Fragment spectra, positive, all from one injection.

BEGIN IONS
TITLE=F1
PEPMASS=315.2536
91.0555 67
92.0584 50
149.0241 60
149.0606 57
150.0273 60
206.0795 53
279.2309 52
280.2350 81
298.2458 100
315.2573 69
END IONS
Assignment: No annotation. tR 1.2 min.

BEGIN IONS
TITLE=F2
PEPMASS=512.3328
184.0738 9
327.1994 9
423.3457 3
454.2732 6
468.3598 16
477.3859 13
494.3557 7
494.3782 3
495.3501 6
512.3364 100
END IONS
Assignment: Best ion formula, uncertain: C24H51NO8P+. tR 1.2 min.

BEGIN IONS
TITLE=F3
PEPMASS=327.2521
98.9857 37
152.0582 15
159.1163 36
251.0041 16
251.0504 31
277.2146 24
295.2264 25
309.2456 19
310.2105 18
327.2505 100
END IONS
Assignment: Best ion formula, uncertain: C19H35O4+. tR 1.2 min.

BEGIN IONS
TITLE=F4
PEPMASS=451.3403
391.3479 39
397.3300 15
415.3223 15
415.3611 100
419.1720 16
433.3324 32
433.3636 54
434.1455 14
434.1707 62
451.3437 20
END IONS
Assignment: Losses from the precursor: H2O to 433.3324. tR 1.2 min.

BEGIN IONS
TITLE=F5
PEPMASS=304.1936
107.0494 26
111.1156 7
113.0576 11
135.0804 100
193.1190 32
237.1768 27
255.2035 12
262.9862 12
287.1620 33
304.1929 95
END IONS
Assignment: No annotation. tR 1.2 min.

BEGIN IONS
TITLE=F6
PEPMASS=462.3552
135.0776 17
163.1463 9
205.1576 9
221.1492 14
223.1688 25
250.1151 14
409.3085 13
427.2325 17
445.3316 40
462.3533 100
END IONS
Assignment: Unassigned. tR 1.2 min.

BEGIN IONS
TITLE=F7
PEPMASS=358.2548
193.1221 14 C12H17O2+
221.1162 15
253.1445 22
256.9628 14
277.1782 6 C17H25O3+ (loss of C2H11NO2)
281.2114 33 C17H29O3+ (loss of C2H7NO2)
309.2060 100 C18H29O4+ (loss of CH7NO)
341.0929 26
341.2710 9
358.2590 25 precursor
END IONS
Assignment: Best ion formula, uncertain: C19H36NO5+. tR 1.3 min.

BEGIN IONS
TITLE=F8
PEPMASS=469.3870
187.1514 3
291.2319 9
349.3455 6 C24H45O+
367.3561 11 C24H47O2+
397.3494 9
405.3766 6
415.3562 59 C28H47O2+ (loss of 3 H2O)
433.3665 61 C28H49O3+ (loss of 2 H2O)
451.3790 11 C28H51O4+ (loss of H2O)
469.3884 100 precursor
END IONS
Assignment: Ion C28H53O5+, likely [M+H]+ of C28H52O5; structure open. tR 1.5 min.

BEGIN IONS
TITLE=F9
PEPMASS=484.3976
263.2363 22 C18H31O+
281.2456 18 C18H33O2+
387.3503 17 C26H45NO+•
413.3324 22
421.3777 22
431.3415 44
431.3634 24
449.3642 67 C28H49O4+ (loss of H2O + NH3)
467.3716 100 C28H51O5+ (loss of NH3)
484.4037 41 precursor
END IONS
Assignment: Best ion formula, uncertain: C28H54NO5+. tR 1.5 min.

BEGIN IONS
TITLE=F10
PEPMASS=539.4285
379.2978 14
391.3474 12
457.4157 9
485.3982 21 C32H53O3+ (loss of 3 H2O)
486.4143 9
503.4087 65 C32H55O4+ (loss of 2 H2O)
504.4057 20
521.4216 100 C32H57O5+ (loss of H2O)
522.4216 16
539.4268 49 precursor
END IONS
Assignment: Best ion formula, uncertain: C32H59O6+. A better scan would help confirm this. tR 1.5 min.

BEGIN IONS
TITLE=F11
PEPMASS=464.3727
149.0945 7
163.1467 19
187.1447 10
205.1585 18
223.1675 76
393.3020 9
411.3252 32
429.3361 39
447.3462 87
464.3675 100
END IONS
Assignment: Losses from the precursor: NH3 to 447.3462, H2O + NH3 to 429.3361. tR 1.9 min.

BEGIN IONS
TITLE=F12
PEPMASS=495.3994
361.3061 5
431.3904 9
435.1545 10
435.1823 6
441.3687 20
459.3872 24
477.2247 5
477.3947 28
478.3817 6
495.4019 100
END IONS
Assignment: Losses from the precursor: 3 H2O to 441.3687. tR 2.0 min.

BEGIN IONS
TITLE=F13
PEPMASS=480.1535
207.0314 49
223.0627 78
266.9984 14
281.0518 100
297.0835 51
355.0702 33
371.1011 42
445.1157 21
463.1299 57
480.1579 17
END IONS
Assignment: Losses from the precursor: NH3 to 463.1299, H2O + NH3 to 445.1157. tR 2.1 min.

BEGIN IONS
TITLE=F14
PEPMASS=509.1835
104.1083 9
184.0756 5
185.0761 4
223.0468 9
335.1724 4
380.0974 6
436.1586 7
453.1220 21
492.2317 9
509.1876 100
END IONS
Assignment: Losses from the precursor: C4H8 to 453.1220. tR 2.1 min.

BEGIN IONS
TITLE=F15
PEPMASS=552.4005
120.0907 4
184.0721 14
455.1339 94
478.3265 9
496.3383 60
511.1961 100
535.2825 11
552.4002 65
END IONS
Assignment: Best ion formula, uncertain: C28H59NO7P+. Much of the strong signal is not assigned to this ion. tR 2.2 min.

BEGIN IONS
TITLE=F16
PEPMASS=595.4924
279.2318 9 C18H31O2+
317.1156 34
391.3499 14
405.3635 10
429.3765 10
559.4672 42
560.4805 36 C36H64O4+•
577.4850 100 C36H65O5+ (loss of H2O)
578.4919 16 C36H66O5+•
595.4948 83 precursor
END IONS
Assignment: Best ion formula, uncertain: C36H67O6+. A better scan would help confirm this. tR 2.4 min.

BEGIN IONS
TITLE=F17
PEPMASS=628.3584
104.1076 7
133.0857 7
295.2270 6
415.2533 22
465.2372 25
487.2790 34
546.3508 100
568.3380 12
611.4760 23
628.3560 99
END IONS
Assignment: Losses from the precursor: C2H4O2 to 568.3380. Small ions: 104.1076 C5H14NO+. tR 2.5 min.

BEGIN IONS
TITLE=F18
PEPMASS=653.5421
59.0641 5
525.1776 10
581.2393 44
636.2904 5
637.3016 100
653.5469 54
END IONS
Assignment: Best ion formula, uncertain: C38H73N2O6+. This ion alone may not settle the call. Much of the strong signal is not assigned to this ion. tR 2.6 min.

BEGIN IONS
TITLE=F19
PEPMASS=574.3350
149.0231 64 C8H5O3+
205.0839 34
205.0917 5
279.1595 100 C16H23O4+
574.3342 23 precursor
END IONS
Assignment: Best ion formula, uncertain: C32H48NO8+. This ion alone may not settle the call. tR 2.8 min.

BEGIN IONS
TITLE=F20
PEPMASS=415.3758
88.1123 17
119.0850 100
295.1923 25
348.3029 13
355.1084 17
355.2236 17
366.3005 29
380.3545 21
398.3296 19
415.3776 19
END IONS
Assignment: Small ions: 119.0850 C9H11+, 88.1123 C5H14N+. tR 2.9 min.

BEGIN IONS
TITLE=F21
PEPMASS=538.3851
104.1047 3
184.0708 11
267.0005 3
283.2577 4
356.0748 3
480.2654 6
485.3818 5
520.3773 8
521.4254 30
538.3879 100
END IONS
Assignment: Ion formula C27H57NO7P+; adduct and structure open. A better scan would help confirm this. tR 2.9 min.

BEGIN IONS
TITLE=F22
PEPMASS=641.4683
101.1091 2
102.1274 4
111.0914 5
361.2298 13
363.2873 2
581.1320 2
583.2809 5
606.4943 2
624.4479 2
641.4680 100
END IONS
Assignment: Small ions: 111.0914 C6H11N2+, 102.1274 C6H16N+. tR 3.0 min.

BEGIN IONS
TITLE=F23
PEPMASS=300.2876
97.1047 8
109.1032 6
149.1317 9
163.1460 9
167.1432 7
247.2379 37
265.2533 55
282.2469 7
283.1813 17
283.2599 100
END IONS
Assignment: Unassigned. tR 3.1 min.

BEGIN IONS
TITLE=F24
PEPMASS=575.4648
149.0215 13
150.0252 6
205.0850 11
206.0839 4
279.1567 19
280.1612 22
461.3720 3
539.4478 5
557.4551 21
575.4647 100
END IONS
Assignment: Losses from the precursor: H2O to 557.4551. tR 3.1 min.

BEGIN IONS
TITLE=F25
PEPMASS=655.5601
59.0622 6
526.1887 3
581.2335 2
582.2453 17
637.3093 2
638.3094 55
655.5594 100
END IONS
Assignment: Best ion formula, uncertain: C38H75N2O6+. This ion alone may not settle the call. tR 3.1 min.

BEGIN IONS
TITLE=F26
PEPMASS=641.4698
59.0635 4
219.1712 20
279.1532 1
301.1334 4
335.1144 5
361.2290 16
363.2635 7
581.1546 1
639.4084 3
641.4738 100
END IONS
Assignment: Best ion formula, uncertain: C35H65N2O8+. This ion alone may not settle the call. tR 3.3 min.

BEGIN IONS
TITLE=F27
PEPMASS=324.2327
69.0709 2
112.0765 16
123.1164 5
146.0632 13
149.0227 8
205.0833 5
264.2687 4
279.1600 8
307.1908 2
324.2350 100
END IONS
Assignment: Small ions: 123.1164 C9H15+, 112.0765 C6H10NO+. tR 3.5 min.

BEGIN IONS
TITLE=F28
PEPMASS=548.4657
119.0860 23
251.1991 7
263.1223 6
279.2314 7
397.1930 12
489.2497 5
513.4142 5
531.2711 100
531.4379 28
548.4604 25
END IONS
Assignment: Losses from the precursor: NH3 to 531.4379. Small ions: 119.0860 C9H11+. tR 3.5 min.

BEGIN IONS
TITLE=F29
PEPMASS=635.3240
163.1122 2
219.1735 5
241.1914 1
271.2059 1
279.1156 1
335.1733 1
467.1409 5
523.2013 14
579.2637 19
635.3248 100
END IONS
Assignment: Losses from the precursor: C4H8 to 579.2637. Small ions: 163.1122 C11H15O+. tR 3.7 min.

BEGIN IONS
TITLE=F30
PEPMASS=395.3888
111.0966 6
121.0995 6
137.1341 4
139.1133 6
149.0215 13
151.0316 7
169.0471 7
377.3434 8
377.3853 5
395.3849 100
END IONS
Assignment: No confident match or formula. tR 3.8 min.

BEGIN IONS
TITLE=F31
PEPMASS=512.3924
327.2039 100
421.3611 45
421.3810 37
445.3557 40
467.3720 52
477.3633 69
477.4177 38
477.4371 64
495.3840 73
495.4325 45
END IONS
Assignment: Losses from the precursor: CH3NO to 467.3720. tR 3.9 min.

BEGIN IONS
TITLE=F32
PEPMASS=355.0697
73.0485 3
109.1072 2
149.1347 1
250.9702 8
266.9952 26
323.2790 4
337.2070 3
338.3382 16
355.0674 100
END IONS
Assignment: Reads as siloxane background ion. tR 3.9 min.

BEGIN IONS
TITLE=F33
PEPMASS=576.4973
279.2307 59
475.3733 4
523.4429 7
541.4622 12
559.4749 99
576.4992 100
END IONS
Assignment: Ion C36H66NO4+, likely [M+NH4]+ of C36H62O4; structure open. tR 4.1 min.

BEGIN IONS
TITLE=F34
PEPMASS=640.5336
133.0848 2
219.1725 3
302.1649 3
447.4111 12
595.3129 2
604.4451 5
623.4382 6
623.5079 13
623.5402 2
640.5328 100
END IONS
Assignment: Losses from the precursor: NH3 to 623.5079. tR 4.3 min.

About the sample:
Method: positive mode QTOF
Run type: pooled QC
Data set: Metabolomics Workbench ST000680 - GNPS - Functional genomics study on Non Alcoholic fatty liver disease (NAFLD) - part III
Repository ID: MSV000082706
